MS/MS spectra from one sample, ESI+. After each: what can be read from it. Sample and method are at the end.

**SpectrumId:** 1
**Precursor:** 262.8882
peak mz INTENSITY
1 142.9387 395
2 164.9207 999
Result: Reads as inorganic or metal-containing ion. (p = 0.80). RT 0.7 min.

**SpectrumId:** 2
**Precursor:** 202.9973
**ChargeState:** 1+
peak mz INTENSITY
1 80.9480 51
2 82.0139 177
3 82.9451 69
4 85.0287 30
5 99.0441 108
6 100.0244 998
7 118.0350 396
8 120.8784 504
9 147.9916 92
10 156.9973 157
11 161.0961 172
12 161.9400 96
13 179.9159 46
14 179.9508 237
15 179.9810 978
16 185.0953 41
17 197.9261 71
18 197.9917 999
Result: Reads as magnesium adduct ion (MgC4H7N2O4S+). (p = 0.50). RT 0.8 min.

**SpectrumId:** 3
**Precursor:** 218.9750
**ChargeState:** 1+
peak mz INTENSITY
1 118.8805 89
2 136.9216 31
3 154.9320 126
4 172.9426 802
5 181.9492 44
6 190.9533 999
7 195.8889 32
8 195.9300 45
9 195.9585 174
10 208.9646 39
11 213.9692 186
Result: Reads as inorganic or metal-containing ion. (p = 0.80). RT 0.8 min.

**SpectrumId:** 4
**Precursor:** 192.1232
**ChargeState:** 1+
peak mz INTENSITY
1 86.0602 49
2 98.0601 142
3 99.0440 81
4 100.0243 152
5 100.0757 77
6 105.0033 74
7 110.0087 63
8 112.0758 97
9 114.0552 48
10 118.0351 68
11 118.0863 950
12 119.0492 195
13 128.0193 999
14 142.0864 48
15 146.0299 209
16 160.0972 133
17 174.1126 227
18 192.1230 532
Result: Tentative composition C8H18NO4+. RT 0.8 min.

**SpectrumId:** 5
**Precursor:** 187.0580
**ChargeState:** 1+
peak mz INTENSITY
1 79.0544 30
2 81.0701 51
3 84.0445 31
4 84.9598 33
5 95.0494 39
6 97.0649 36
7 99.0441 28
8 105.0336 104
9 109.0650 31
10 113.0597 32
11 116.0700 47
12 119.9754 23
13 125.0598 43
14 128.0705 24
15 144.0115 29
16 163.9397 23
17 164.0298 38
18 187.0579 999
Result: Composition C6H12NaO5+; not identified further. This scan alone may not settle the call. RT 0.9 min.

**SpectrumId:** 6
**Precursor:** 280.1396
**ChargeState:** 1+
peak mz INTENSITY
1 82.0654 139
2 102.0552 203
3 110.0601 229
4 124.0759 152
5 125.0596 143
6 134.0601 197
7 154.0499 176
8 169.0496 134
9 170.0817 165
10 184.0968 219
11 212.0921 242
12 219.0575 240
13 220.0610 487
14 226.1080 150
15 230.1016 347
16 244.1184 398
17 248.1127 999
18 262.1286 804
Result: Likely formula C11H21NO7 ([M+H]+, ion C11H22NO7+). (p = 0.84). RT 0.9 min.
Fragment ions: m/z 262.1286 C11H20NO6+ (H2O lost); m/z 248.1127 C10H18NO6+ (CH4O lost); m/z 244.1184 C11H18NO5+ (2 H2O lost); m/z 230.1016 C10H16NO5+ (CH6O2 lost); m/z 226.1080 C11H16NO4+ (3 H2O lost); m/z 212.0921 C10H14NO4+ (CH8O3 lost); m/z 184.0968 C9H14NO3+ (C2H8O4 lost); m/z 170.0817 C8H12NO3+; m/z 169.0496 C8H9O4+; m/z 154.0499 C7H8NO3+; m/z 134.0601 C8H8NO+; m/z 125.0596 C7H9O2+; m/z 124.0759 C7H10NO+; m/z 110.0601 C6H8NO+; m/z 102.0552 C4H8NO2+; m/z 82.0654 C5H8N+

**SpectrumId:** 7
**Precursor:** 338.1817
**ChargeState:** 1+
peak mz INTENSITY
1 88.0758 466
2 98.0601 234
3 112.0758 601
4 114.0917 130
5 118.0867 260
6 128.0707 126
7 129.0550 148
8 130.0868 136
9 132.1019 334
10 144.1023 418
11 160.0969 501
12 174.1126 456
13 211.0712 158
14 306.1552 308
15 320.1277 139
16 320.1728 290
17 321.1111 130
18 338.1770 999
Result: Ranked ion formulas (unconfirmed): C14H28NO8+ (score 0.88, explains 83%). Under C14H28NO8+: peaks explained: 306.1552 C13H24NO7+, 174.1126 C8H16NO3+, 160.0969 C7H14NO3+, 144.1023 C7H14NO2+, 132.1019 C6H14NO2+, 130.0868 C6H12NO2+, 129.0550 C6H9O3+, 128.0707 C6H10NO2+, 118.0867 C5H12NO2+, 114.0917 C6H12NO+, 112.0758 C6H10NO+, 98.0601 C5H8NO+, 88.0758 C4H10NO+. Neutral losses: CH4O to 306.1552. RT 0.9 min.

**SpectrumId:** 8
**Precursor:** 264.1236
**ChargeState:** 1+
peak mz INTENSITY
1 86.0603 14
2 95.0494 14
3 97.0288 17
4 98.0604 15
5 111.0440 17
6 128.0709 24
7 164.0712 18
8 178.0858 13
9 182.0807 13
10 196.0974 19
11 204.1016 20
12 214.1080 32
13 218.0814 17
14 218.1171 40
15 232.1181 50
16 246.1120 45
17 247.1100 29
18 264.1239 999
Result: Likely formula C14H17NO4 ([M+H]+, ion C14H18NO4+). (p = 0.79). RT 1.0 min.
Fragment ions: m/z 264.1239 precursor; m/z 246.1120 C14H16NO3+ (H2O lost); m/z 218.1171 C13H16NO2+ (CH2O2 lost); m/z 218.0814 C12H12NO3+ (C2H6O lost); m/z 214.1080 C10H16NO4+ (C4H2 lost); m/z 204.1016 C12H14NO2+ (C2H4O2 lost); m/z 196.0974 C10H14NO3+ (C4H4O lost); m/z 182.0807 C9H12NO3+ (C5H6O lost); m/z 178.0858 C10H12NO2+ (C4H6O2 lost); m/z 164.0712 C9H10NO2+; m/z 128.0709 C6H10NO2+; m/z 111.0440 C6H7O2+; m/z 98.0604 C5H8NO+; m/z 97.0288 C5H5O2+; m/z 95.0494 C6H7O+; m/z 86.0603 C4H8NO+

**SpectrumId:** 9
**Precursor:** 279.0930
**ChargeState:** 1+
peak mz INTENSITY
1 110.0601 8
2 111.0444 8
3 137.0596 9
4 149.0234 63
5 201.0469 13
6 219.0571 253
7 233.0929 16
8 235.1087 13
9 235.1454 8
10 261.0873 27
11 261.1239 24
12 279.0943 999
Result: Tentative composition C18H16OP+. RT 1.0 min.

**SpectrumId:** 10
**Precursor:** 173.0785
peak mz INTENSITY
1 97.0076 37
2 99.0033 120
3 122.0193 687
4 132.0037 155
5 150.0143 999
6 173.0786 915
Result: Tentative composition C6H14NaO4+. This scan alone may not settle the call. Some main peaks are unassigned, so the spectrum may be mixed. RT 1.0 min.

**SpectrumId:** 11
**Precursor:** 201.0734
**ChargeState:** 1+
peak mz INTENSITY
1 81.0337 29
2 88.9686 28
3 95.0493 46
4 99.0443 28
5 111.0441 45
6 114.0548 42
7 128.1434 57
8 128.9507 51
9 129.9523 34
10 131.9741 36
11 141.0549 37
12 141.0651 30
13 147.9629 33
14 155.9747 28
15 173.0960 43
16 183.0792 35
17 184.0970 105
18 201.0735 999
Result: Tentative composition C7H14NaO5+. This spectrum alone may not be enough to confirm it. RT 1.0 min.

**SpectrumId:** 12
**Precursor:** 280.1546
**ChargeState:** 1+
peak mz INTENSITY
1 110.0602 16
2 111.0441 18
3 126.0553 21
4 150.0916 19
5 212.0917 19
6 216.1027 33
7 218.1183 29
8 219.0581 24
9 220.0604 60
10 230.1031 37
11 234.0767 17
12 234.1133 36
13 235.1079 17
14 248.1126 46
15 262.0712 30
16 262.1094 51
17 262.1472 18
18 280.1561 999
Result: Tentative composition C15H22NO4+. (p = 0.59). RT 1.0 min.
Fragment ions: m/z 280.1561 precursor; m/z 234.1133 C13H16NO3+ (C2H6O lost); m/z 218.1183 C13H16NO2+ (C2H6O2 lost); m/z 216.1027 C13H14NO2+ (C2H8O2 lost); m/z 212.0917 C10H14NO4+ (C5H8 lost); m/z 150.0916 C9H12NO+; m/z 126.0553 C6H8NO2+; m/z 111.0441 C6H7O2+; m/z 110.0602 C6H8NO+

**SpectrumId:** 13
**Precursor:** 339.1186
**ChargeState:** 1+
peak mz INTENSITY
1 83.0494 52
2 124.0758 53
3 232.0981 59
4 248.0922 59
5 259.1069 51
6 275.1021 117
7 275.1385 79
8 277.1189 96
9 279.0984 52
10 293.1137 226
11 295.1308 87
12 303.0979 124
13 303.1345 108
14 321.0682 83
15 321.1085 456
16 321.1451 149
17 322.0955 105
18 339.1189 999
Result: Likely formula C15H18N2O7 ([M+H]+, ion C15H19N2O7+). (p = 0.84). RT 1.1 min.
Fragment ions: m/z 339.1189 precursor; m/z 321.1085 C15H17N2O6+ (H2O lost); m/z 303.0979 C15H15N2O5+ (2 H2O lost); m/z 293.1137 C14H17N2O5+ (CH2O2 lost); m/z 279.0984 C13H15N2O5+ (C2H4O2 lost); m/z 277.1189 C14H17N2O4+ (CH2O3 lost); m/z 275.1021 C14H15N2O4+ (CH2O2 + H2O lost); m/z 248.0922 C13H14NO4+ (C2H5NO3 lost); m/z 124.0758 C7H10NO+; m/z 83.0494 C5H7O+

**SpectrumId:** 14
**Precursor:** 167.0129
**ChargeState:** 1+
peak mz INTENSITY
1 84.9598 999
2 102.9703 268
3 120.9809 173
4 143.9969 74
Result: Reads as inorganic or metal-containing ion. (p = 0.80). RT 1.1 min.

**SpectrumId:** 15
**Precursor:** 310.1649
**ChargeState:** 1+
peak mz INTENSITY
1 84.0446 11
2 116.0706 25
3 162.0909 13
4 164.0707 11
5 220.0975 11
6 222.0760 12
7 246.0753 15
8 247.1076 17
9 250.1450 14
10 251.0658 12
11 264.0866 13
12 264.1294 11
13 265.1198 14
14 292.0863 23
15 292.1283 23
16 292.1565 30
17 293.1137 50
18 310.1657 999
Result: Tentative composition C16H24NO5+. RT 1.1 min.

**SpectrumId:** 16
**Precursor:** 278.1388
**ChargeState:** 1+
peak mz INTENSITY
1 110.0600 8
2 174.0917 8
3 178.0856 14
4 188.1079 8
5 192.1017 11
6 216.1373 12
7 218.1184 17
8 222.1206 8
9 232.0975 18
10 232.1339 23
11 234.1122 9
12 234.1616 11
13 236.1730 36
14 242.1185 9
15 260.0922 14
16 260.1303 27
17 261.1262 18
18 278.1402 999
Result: Likely formula C15H19NO4 ([M+H]+, ion C15H20NO4+). RT 1.1 min.

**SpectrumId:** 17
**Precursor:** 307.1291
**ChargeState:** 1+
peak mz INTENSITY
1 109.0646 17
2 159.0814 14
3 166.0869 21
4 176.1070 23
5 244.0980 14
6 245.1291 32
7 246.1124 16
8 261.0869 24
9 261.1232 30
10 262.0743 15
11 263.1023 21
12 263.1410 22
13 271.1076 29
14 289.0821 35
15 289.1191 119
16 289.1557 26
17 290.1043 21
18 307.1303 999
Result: Likely formula C15H18N2O5 ([M+H]+, ion C15H19N2O5+). This scan alone may not settle the call. (p = 0.75). RT 1.2 min.
Fragment ions: m/z 307.1303 precursor; m/z 289.1191 C15H17N2O4+ (H2O lost); m/z 271.1076 C15H15N2O3+ (2 H2O lost); m/z 263.1023 C13H15N2O4+ (C2H4O lost); m/z 261.1232 C14H17N2O3+ (CH2O2 lost); m/z 261.0869 C13H13N2O4+ (C2H6O lost); m/z 246.1124 C14H16NO3+ (CH3NO2 lost); m/z 245.1291 C14H17N2O2+ (CH2O3 lost); m/z 244.0980 C14H14NO3+ (CH5NO2 lost); m/z 176.1070 C11H14NO+; m/z 166.0869 C9H12NO2+; m/z 159.0814 C11H11O+; m/z 109.0646 C7H9O+

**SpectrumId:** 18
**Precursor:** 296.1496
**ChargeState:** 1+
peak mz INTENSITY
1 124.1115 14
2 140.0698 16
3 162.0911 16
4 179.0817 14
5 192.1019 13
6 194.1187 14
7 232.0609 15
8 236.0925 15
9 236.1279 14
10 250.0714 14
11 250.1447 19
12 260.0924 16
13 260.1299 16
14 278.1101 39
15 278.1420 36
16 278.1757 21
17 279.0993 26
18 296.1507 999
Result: Tentative composition C15H22NO5+. (p = 0.63). RT 1.2 min.
Fragment ions: m/z 296.1507 precursor; m/z 250.1447 C14H20NO3+ (CH2O2 lost); m/z 236.1279 C13H18NO3+ (C2H4O2 lost); m/z 236.0925 C12H14NO4+ (C3H8O lost); m/z 194.1187 C11H16NO2+; m/z 192.1019 C11H14NO2+; m/z 162.0911 C10H12NO+; m/z 140.0698 C7H10NO2+; m/z 124.1115 C8H14N+

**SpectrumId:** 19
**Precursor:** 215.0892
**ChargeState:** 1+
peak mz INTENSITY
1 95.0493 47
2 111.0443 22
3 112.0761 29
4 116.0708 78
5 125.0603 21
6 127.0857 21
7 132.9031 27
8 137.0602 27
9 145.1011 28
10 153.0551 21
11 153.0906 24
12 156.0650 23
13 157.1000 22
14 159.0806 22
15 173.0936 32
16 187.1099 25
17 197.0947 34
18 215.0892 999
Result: Tentative composition C8H16NaO5+. This scan alone may not settle the call. RT 1.3 min.

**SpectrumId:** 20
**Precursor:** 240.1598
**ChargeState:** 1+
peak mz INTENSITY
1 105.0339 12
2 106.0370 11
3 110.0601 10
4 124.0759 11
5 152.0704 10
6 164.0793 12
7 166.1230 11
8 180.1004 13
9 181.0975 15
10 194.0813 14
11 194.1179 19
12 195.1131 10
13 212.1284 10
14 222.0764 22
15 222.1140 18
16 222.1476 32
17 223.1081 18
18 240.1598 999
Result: Likely formula C13H21NO3 ([M+H]+, ion C13H22NO3+). RT 1.3 min.

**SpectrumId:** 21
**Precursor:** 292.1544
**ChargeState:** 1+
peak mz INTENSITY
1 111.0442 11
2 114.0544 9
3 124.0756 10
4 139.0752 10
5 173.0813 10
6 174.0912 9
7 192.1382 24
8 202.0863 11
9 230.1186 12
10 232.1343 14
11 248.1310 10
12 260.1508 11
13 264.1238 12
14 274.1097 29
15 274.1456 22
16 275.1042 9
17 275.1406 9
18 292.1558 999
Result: Likely formula C16H21NO4 ([M+H]+, ion C16H22NO4+). (p = 0.80). RT 1.4 min.
Fragment ions: m/z 292.1558 precursor; m/z 264.1238 C14H18NO4+ (C2H4 lost); m/z 232.1343 C14H18NO2+ (C2H4O2 lost); m/z 230.1186 C14H16NO2+ (C2H6O2 lost); m/z 202.0863 C12H12NO2+ (C4H10O2 lost); m/z 192.1382 C12H18NO+; m/z 174.0912 C11H12NO+; m/z 173.0813 C8H13O4+; m/z 139.0752 C8H11O2+; m/z 124.0756 C7H10NO+; m/z 114.0544 C5H8NO2+; m/z 111.0442 C6H7O2+

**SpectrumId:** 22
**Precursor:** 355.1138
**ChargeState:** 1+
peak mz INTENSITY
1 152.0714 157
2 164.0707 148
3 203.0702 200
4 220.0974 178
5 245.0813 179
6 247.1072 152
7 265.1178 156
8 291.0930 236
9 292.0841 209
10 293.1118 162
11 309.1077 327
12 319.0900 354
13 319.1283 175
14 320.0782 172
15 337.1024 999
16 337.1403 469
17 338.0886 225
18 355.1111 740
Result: Likely formula C15H18N2O8 ([M+H]+, ion C15H19N2O8+). (p = 0.84). RT 1.4 min.
Fragment ions: m/z 355.1111 precursor; m/z 337.1024 C15H17N2O7+ (H2O lost); m/z 309.1077 C14H17N2O6+ (CH2O2 lost); m/z 265.1178 C13H17N2O4+ (C2H2O4 lost); m/z 247.1072 C13H15N2O3+; m/z 245.0813 C14H13O4+; m/z 220.0974 C12H14NO3+; m/z 203.0702 C12H11O3+; m/z 164.0707 C9H10NO2+; m/z 152.0714 C8H10NO2+

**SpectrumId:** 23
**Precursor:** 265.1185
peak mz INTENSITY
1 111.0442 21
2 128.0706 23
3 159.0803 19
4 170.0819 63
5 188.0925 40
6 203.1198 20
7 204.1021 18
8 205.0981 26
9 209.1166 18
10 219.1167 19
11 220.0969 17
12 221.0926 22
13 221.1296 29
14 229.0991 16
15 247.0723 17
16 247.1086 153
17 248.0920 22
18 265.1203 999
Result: Neutral losses: NH3 to 248.0920, H2O to 247.1086, CO2 to 221.1296, C2H4O2 to 205.0981. Small ions: 128.0706 C6H10NO2+, 111.0442 C6H7O2+. RT 1.5 min.

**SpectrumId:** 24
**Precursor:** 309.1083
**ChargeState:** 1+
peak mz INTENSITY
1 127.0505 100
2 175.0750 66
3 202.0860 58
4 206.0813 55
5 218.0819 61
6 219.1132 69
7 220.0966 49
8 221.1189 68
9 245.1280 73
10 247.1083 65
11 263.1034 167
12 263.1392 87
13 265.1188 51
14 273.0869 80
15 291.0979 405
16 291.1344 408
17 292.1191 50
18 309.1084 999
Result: Likely formula C14H16N2O6 ([M+H]+, ion C14H17N2O6+). (p = 0.83). RT 1.5 min.
Fragment ions: m/z 309.1084 precursor; m/z 291.0979 C14H15N2O5+ (H2O lost); m/z 273.0869 C14H13N2O4+ (2 H2O lost); m/z 265.1188 C13H17N2O4+ (CO2 lost); m/z 263.1034 C13H15N2O4+ (CH2O2 lost); m/z 247.1083 C13H15N2O3+ (CH2O3 lost); m/z 220.0966 C12H14NO3+ (C2H3NO3 lost); m/z 219.1132 C12H15N2O2+ (C2H2O4 lost); m/z 218.0819 C12H12NO3+ (C2H5NO3 lost); m/z 206.0813 C11H12NO3+; m/z 202.0860 C12H12NO2+; m/z 175.0750 C11H11O2+; m/z 127.0505 C5H7N2O2+
Candidates for C14H16N2O6 [M+H]+, with the chance of each: Indicaxanthin, O=C([O-])C1=CC(=CC=[N+]2CCCC2C(=O)O)CC(C(=O)O)N1, p=0.10; something else, p=0.90

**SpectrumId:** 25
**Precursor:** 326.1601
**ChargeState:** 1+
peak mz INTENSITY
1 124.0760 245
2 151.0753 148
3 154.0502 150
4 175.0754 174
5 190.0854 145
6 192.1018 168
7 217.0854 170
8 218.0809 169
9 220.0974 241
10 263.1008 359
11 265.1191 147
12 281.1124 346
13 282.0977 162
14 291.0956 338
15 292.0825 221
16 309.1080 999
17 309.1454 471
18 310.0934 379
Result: Tentative composition C16H24NO6+. RT 1.5 min.

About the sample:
Source given for the study: environmental samples
MS platform: Q Exactive
Sample: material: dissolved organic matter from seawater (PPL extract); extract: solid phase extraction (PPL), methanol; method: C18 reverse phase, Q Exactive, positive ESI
Project: Lab ETNP 2017 and 2018
Keywords: DOM, marine metabolomes
MassIVE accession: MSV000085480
